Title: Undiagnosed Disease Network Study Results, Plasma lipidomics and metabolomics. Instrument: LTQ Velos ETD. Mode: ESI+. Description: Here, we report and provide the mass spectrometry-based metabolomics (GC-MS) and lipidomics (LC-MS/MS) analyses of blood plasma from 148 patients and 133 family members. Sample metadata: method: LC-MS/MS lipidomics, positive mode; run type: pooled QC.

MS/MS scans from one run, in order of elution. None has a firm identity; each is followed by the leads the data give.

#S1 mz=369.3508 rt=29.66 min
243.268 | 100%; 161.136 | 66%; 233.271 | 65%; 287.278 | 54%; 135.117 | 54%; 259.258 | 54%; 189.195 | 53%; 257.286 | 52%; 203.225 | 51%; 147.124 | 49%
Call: The ion is C27H45+. A better scan would help confirm this. Some main peaks are unassigned, so the spectrum may be mixed.

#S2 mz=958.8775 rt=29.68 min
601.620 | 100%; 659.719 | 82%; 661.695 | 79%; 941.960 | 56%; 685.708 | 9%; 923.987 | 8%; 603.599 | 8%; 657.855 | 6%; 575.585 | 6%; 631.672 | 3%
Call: Tentative composition C61H116NO6+.

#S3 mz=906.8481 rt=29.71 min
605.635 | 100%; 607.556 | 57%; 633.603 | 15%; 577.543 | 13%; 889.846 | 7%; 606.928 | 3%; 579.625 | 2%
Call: The ion is C57H112NO6+. A better scan would help confirm this.

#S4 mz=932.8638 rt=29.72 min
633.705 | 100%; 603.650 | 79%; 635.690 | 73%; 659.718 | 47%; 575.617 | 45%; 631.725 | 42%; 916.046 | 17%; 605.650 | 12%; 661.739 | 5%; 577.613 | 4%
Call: Tentative composition C59H114NO6+.

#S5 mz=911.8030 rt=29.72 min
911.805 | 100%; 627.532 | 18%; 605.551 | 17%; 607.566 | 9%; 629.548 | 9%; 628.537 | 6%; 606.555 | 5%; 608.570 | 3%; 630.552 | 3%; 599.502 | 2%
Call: Ion C57H108NaO6+, likely [M+Na]+ of C57H108O6; structure open. Likely class: Glycerolipids. Confidence 0.87.
Peak formulas, by exact mass: 599.502: C37H68NaO4+; 605.551: C39H73O4+; 607.566: C39H75O4+; 627.532: C39H72NaO4+; 911.805: precursor

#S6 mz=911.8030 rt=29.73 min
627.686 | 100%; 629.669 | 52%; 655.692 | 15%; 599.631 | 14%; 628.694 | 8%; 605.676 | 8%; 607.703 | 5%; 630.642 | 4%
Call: The ion is C57H108NaO6+. A better scan would help confirm this.

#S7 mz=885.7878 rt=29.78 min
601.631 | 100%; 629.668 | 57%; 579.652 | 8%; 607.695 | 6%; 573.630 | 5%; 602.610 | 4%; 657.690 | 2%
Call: The ion is C55H106NaO6+. A better scan would help confirm this.

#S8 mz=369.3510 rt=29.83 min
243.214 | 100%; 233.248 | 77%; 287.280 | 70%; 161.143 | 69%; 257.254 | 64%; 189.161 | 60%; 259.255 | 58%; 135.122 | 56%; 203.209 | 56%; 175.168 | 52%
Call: Tentative composition C27H45+. A better scan would help confirm this. Some main peaks are unassigned, so the spectrum may be mixed.

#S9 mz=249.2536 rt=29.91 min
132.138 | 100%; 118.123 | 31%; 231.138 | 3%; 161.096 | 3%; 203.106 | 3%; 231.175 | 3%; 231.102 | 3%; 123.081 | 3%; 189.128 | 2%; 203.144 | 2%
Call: Low-mass fragments fit 132.138 C7H18NO+, 118.123 C6H16NO+.

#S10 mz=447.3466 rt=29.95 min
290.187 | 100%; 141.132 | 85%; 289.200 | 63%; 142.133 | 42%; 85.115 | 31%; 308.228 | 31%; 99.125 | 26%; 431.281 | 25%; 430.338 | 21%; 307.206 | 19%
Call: Tentative composition C28H47O4+. Some main peaks are unassigned, so the spectrum may be mixed.

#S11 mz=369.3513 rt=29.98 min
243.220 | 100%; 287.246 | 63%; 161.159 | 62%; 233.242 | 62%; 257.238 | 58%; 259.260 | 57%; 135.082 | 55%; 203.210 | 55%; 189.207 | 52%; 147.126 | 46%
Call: The ion is C27H45+. A better scan would help confirm this. Some main peaks are unassigned, so the spectrum may be mixed.

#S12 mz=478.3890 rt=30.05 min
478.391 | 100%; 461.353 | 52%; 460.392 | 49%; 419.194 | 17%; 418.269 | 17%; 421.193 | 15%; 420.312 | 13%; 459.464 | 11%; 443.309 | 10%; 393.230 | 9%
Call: Tentative composition C29H52NO4+. A better scan would help confirm this.

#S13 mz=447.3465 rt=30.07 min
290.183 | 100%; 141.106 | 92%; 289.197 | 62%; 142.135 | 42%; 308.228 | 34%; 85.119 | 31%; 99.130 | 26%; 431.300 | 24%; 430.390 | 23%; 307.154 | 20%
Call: Tentative composition C28H47O4+. A better scan would help confirm this. Some main peaks are unassigned, so the spectrum may be mixed.

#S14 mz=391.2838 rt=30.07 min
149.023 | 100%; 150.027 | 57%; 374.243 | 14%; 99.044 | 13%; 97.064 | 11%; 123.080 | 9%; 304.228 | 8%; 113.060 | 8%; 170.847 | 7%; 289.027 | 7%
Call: Ion C24H39O4+, likely [M+H]+ of C24H38O4; structure open. Confidence 0.81.
Peak formulas, by exact mass: 97.064: C6H9O+; 99.044: C5H7O2+; 113.060: C6H9O2+; 123.080: C8H11O+; 149.023: C8H5O3+
Possible structures for C24H38O4 [M+H]+ (probability): 6% Dioctyl Phthalate, CCCCCCCCOC(=O)c1ccccc1C(=O)OCCCCCCCC; 6% Diisooctyl phthalate, CC(C)CCCCCOC(=O)c1ccccc1C(=O)OCCCCCC(C)C; 5% Di-n-2-propylpentylphthalate, CCCC(CCC)COC(=O)c1ccccc1C(=O)OCC(CCC)CCC; 83% not listed

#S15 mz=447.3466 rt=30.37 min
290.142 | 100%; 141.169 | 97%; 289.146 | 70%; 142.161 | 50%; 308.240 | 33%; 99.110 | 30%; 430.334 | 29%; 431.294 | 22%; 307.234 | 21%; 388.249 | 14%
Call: Tentative composition C28H47O4+. A better scan would help confirm this. Some main peaks are unassigned, so the spectrum may be mixed.

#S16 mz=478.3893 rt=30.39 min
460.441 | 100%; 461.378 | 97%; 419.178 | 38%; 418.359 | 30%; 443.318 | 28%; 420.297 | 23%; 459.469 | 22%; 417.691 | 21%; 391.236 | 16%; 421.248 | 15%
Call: Tentative composition C29H52NO4+. A better scan would help confirm this.

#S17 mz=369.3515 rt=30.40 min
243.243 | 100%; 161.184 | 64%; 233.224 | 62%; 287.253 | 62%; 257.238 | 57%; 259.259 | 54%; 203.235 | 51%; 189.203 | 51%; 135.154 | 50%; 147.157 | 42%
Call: The ion is C27H45+. A better scan would help confirm this. Some main peaks are unassigned, so the spectrum may be mixed.

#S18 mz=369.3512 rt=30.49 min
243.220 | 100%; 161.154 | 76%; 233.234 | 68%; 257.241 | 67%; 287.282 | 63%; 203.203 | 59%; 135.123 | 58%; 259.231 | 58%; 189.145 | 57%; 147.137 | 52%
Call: The ion is C27H45+. A better scan would help confirm this. Some main peaks are unassigned, so the spectrum may be mixed.

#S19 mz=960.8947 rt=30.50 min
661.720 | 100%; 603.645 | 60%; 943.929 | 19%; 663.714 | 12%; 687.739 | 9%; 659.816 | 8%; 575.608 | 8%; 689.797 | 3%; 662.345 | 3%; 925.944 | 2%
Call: Ion C61H118NO6+, likely [M+NH4]+ of C61H114O6; structure open. A better scan would help confirm this. Confidence 0.93.
Peak formulas, by exact mass: 603.645: C42H83O+; 661.720: C46H93O+; 687.739: C48H95O+

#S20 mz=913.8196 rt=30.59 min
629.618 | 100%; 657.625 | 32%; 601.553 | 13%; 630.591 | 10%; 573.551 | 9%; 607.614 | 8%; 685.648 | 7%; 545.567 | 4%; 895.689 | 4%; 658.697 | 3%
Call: Tentative composition C57H110NaO6+. Confidence 0.71.
Peak formulas, by exact mass: 545.567: C38H73O+; 601.553: C38H74NaO3+; 629.618: C41H82NaO2+

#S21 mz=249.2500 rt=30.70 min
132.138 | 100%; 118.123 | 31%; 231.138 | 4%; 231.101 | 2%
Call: Unassigned.

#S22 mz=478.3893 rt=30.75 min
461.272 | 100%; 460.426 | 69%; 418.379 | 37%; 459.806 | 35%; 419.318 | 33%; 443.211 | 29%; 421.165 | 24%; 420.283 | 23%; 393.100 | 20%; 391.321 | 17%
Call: Tentative composition C29H52NO4+. A better scan would help confirm this.

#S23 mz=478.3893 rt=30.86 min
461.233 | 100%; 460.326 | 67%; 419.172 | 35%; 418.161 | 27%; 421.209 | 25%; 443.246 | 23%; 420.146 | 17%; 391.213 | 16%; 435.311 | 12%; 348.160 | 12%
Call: Tentative composition C29H52NO4+. A better scan would help confirm this.

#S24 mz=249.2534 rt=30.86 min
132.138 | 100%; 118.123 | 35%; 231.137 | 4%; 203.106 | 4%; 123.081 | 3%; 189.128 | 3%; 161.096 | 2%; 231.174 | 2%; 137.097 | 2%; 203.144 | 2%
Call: Low-mass fragments fit 132.138 C7H18NO+, 118.123 C6H16NO+.

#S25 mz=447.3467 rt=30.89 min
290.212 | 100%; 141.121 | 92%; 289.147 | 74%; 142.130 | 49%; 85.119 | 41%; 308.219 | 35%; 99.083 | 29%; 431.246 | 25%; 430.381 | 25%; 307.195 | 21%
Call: Tentative composition C28H47O4+. A better scan would help confirm this. Some main peaks are unassigned, so the spectrum may be mixed.

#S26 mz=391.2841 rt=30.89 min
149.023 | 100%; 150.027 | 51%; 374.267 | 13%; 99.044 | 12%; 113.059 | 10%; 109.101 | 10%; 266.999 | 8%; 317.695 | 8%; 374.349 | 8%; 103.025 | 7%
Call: Ion C24H39O4+, likely [M+H]+ of C24H38O4; structure open. Confidence 0.81.
Peak formulas, by exact mass: 99.044: C5H7O2+; 109.101: C8H13+; 113.059: C6H9O2+; 149.023: C8H5O3+
Possible structures for C24H38O4 [M+H]+ (probability): 6% Dioctyl Phthalate, CCCCCCCCOC(=O)c1ccccc1C(=O)OCCCCCCCC; 5% Diisooctyl phthalate, CC(C)CCCCCOC(=O)c1ccccc1C(=O)OCCCCCC(C)C; 3% Di-n-2-propylpentylphthalate, CCCC(CCC)COC(=O)c1ccccc1C(=O)OCC(CCC)CCC; 86% not listed

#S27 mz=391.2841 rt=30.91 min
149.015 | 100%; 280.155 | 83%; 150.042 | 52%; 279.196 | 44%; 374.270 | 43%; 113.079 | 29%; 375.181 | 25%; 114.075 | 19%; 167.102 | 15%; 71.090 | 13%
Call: Tentative composition C24H39O4+. Some main peaks are unassigned, so the spectrum may be mixed.

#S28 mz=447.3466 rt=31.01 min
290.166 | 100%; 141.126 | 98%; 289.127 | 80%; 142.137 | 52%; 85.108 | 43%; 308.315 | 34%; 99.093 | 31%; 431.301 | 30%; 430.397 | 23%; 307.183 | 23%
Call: Tentative composition C28H47O4+. A better scan would help confirm this. Some main peaks are unassigned, so the spectrum may be mixed.

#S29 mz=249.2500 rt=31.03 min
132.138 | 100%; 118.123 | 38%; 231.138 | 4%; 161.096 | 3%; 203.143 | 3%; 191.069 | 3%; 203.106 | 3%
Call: Unknown.

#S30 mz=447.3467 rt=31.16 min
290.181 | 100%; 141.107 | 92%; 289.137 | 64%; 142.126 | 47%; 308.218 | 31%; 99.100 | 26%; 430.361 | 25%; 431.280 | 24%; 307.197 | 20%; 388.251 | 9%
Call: Tentative composition C28H47O4+. A better scan would help confirm this. Some main peaks are unassigned, so the spectrum may be mixed.

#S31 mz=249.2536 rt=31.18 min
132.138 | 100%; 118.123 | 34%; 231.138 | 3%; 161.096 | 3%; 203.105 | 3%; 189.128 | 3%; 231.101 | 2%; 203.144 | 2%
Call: Low-mass fragments fit 132.138 C7H18NO+, 118.123 C6H16NO+.

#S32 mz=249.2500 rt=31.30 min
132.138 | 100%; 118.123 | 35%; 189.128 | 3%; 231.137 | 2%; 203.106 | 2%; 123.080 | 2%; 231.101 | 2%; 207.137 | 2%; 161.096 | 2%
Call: Unknown.

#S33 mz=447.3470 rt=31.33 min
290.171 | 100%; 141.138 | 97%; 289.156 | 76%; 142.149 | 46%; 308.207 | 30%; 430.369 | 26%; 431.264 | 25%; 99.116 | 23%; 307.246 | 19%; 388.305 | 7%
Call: Tentative composition C28H47O4+. A better scan would help confirm this. Some main peaks are unassigned, so the spectrum may be mixed.

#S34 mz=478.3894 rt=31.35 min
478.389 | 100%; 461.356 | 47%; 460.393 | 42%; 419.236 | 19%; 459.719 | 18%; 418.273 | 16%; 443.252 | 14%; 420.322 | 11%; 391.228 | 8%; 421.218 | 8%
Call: Tentative composition C29H52NO4+. A better scan would help confirm this.
